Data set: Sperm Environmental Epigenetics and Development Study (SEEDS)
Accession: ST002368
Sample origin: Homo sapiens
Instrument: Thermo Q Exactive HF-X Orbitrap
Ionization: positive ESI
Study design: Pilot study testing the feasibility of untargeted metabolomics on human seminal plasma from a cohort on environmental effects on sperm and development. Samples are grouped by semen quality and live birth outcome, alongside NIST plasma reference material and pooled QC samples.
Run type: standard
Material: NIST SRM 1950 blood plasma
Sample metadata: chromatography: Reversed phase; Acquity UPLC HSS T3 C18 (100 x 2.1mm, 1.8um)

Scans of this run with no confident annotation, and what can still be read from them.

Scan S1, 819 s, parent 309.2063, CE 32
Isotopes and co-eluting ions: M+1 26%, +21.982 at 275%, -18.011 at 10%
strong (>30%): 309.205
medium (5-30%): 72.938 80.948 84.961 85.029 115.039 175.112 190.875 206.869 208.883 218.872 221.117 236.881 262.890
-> Composition C18H29O4+; not identified further. A better scan would help confirm this.

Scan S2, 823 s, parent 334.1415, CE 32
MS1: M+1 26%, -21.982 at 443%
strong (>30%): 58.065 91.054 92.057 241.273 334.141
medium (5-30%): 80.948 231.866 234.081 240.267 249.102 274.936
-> Composition C19H21NNaO3+; not identified further. This ion alone may not settle the call.

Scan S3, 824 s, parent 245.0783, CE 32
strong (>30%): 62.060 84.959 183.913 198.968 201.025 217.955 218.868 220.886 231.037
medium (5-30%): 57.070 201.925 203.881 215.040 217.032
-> Small ions: 62.060 C2H8NO+, 57.070 C4H9+. The spectrum may be mixed.
